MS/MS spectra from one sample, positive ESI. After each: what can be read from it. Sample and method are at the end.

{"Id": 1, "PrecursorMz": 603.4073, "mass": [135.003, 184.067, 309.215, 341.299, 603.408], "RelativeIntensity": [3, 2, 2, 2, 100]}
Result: Tentative composition C36H57O7+. What was isolated is the M+2 isotope of that ion. Observed at 7.0 min.

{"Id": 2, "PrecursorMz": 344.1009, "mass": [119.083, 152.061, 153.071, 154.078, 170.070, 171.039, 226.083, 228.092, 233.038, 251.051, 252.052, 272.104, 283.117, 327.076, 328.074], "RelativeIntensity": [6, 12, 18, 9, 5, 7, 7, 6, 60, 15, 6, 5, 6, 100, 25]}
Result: Likely metal adduct ion. Observed at 0.5 min.

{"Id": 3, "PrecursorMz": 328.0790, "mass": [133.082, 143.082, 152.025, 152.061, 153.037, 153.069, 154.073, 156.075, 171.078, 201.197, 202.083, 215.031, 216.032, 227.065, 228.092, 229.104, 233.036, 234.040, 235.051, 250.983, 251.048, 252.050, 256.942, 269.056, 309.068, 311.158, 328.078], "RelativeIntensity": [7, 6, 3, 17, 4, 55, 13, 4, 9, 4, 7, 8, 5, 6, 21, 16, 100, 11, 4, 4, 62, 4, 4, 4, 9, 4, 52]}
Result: Likely calcium adduct ion: CaC13H20O7+. Observed at 2.6 min.

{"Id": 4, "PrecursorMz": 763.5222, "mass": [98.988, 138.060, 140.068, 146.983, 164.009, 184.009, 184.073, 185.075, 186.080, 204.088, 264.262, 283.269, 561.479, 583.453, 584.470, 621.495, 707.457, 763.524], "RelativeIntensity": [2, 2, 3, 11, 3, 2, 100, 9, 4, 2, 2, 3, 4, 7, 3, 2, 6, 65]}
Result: Tentative composition C39H76N2O10P+. Observed at 7.5 min.
Assigned peaks: 763.524 = C39H76N2O10P+ (precursor); 707.457 = C35H68N2O10P+ loss of C4H8; 184.073 = C5H15NO4P+; 146.983 = C4H4O4P+

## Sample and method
Source given for the study: animalia
Mass spectrometer: maXis
Preparation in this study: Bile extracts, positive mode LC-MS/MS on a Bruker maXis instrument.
Method: positive mode LC-MS/MS, maXis
Material: bile
Title: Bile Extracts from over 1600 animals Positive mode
